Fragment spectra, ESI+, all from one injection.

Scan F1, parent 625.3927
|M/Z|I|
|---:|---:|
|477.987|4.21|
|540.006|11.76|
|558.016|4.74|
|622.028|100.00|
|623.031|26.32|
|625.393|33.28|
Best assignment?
Ion formula C32H58NaO10+; adduct and structure open. Another ion of the same compound would help confirm this. Some main peaks are unassigned, so the spectrum may be mixed. Elutes at 10.4 min.

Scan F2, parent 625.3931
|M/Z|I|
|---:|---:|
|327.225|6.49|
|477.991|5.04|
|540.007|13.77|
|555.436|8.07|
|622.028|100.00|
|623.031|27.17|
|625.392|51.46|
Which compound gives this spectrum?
Best ion formula, uncertain: C34H57O10+. This spectrum alone may not be enough to confirm it. Some main peaks are unassigned, so the spectrum may be mixed. Elutes at 10.7 min.

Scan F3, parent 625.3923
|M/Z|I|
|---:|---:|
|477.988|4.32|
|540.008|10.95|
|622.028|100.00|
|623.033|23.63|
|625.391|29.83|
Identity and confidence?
Ion formula C32H58NaO10+; adduct and structure open. Another ion of the same compound would help confirm this. Some main peaks are unassigned, so the spectrum may be mixed. Elutes at 10.4 min.

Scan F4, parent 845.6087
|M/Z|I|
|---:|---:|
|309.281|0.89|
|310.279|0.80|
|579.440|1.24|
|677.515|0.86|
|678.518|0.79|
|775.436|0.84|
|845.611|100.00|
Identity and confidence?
Best ion formula, uncertain: C48H86NaO10+. Another ion of the same compound would help confirm this. Elutes at 10.4 min.

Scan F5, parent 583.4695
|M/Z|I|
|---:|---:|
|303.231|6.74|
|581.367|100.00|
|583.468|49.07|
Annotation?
Ion formula C36H64NaO4+; adduct and structure open. Another ion of the same compound would help confirm this. Some main peaks are unassigned, so the spectrum may be mixed. Elutes at 10.5 min.

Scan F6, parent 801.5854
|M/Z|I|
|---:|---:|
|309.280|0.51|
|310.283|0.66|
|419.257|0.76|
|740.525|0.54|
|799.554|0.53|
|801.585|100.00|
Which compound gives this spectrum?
Best ion formula, uncertain: C46H82NaO9+. Another ion of the same compound would help confirm this. Elutes at 10.4 min.

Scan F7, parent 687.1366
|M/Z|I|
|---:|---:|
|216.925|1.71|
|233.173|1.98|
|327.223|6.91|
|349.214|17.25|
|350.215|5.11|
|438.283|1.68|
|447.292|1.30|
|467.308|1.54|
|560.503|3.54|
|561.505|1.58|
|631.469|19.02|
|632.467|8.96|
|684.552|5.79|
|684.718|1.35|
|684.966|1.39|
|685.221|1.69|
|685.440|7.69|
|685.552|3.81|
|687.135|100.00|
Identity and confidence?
Likely inorganic or metal-containing ion. This scan alone may not settle the call. (p = 0.78). Elutes at 10.6 min.

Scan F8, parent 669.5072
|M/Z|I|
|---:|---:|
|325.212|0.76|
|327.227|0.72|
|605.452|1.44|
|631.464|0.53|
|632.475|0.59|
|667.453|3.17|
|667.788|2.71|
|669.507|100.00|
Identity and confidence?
Likely inorganic or metal-containing ion. This scan alone may not settle the call. (p = 0.73). Elutes at 10.6 min.

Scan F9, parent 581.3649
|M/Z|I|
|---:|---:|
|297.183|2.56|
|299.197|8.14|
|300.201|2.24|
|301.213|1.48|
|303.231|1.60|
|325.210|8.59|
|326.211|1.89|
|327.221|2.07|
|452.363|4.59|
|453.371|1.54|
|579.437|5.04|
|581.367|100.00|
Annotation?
Best ion formula, uncertain: C30H54NaO9+. Another ion of the same compound would help confirm this. Elutes at 10.4 min.

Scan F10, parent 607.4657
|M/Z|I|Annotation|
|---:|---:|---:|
|325.212|100.00|C20H30NaO2+|
|326.215|16.44||
|327.227|87.01|C20H32NaO2+|
|328.232|18.44||
|607.466|70.07|C38H64NaO4+ (precursor)|
What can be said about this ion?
C38H64NaO4+; most likely C38H64O4 as [M+Na]+. No structure assigned. This scan alone may not settle the call. (p = 0.73). Elutes at 10.8 min.
Chance of each structure for C38H64O4 [M+Na]+: CCCCCC=CCC=CCC=CCC=CCCCC(=O)OC(CC=CCCCCCCCC(=O)O)CCCCCC 17%; CCC=CCC=CCC=CCC=CCC=CCCCC(=O)OC(CCCCCCCCC)CCCCCCCC(=O)O 5%; CCC=CCC=CCC=CCC=CCC=CCCCC(=O)OC(CCCCCCCC)CCCCCCCCC(=O)O 3%; CCC=CCC=CCC=CCC=CCC=CCCCC(=O)OC(CCCCCCC)CCCCCCCCCC(=O)O 3%; none of these 72%

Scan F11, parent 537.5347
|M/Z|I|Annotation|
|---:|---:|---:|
|281.295|15.47|C18H37N2+|
|282.279|100.00|C18H36NO+|
|283.282|20.41||
|299.306|20.14|C18H39N2O+|
|300.307|4.75||
Which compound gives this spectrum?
Tentatively N-[2-(hexadecanoylamino)ethyl]hexadecanamide, CCCCCCCCCCCCCCCC(=O)NCCNC(=O)CCCCCCCCCCCCCCC or a related isomer (C34H68N2O2, [M+H]+). (p = 0.68). Elutes at 11.3 min.
Chance of each structure for C34H68N2O2 [M+H]+: N-[2-(hexadecanoylamino)ethyl]hexadecanamide, CCCCCCCCCCCCCCCC(=O)NCCNC(=O)CCCCCCCCCCCCCCC 68%; none of these 32%

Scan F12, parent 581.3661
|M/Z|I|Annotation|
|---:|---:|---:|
|282.282|5.04||
|299.302|3.35||
|301.210|51.17||
|302.218|4.27||
|327.227|82.32|C20H32NaO2+|
|328.228|11.22||
|581.367|100.00|C30H54NaO9+ (precursor)|
Which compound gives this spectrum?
Best ion formula, uncertain: C30H54NaO9+. Another ion of the same compound would help confirm this. (p = 0.58). Elutes at 11.3 min.

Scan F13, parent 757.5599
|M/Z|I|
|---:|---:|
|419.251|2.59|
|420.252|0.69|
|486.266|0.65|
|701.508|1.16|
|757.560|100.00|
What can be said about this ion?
Best ion formula, uncertain: C44H78NaO8+. Another ion of the same compound would help confirm this. Elutes at 10.5 min.

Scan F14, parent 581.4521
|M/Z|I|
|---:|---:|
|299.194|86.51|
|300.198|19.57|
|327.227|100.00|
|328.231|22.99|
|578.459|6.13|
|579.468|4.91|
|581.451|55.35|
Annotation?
C36H62NaO4+; most likely C36H62O4 as [M+Na]+. No structure assigned. Elutes at 10.8 min.

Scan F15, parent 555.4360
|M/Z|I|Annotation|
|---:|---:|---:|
|273.180|55.42|C16H26NaO2+|
|274.183|9.34||
|299.194|5.61||
|327.227|100.00|C20H32NaO2+|
|328.229|21.53||
|555.436|46.24|C34H60NaO4+ (precursor)|
What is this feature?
Best ion formula, uncertain: C34H60NaO4+. Another ion of the same compound would help confirm this. (p = 0.74). Elutes at 10.8 min.

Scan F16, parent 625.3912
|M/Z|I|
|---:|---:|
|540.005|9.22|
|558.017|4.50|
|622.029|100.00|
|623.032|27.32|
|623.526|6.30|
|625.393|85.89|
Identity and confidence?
Best ion formula, uncertain: C32H58NaO10+. Another ion of the same compound would help confirm this. Some main peaks are unassigned, so the spectrum may be mixed. Elutes at 11.3 min.

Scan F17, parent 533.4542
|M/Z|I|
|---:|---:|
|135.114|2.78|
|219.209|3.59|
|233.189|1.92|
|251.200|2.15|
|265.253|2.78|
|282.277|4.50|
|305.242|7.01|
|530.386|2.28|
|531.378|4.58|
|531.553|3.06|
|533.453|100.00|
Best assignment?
Best ion formula, uncertain: C34H61O4+. This scan alone may not settle the call. Elutes at 10.8 min.

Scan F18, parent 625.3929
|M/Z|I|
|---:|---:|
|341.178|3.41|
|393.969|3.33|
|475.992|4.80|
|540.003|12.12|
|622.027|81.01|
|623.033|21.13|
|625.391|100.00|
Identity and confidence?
Best ion formula, uncertain: C32H58NaO10+. Another ion of the same compound would help confirm this. Some main peaks are unassigned, so the spectrum may be mixed. Elutes at 11.5 min.

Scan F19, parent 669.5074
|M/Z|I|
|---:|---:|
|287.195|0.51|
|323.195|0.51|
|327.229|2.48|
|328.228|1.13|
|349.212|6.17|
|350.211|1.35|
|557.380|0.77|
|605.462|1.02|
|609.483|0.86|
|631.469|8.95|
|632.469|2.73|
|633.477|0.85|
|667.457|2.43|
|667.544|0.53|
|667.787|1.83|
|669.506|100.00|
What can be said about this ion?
Likely inorganic or metal-containing ion. This scan alone may not settle the call. (p = 0.65). Elutes at 10.6 min.

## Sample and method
Species: Homo sapiens
Instrument: maXis
Preparation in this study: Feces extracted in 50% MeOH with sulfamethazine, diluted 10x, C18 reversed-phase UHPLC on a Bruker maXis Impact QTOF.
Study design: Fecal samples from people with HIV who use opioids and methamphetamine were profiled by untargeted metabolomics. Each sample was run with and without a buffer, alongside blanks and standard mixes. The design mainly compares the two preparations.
Method: C18 RP-UHPLC, Bruker maXis Impact
Extract: 50% methanol
Material: feces
Treatment: no buffer
Clinical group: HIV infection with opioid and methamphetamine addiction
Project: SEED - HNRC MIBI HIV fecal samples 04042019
Tags: CMI, SEED, HIV, fecal, Human
Accession: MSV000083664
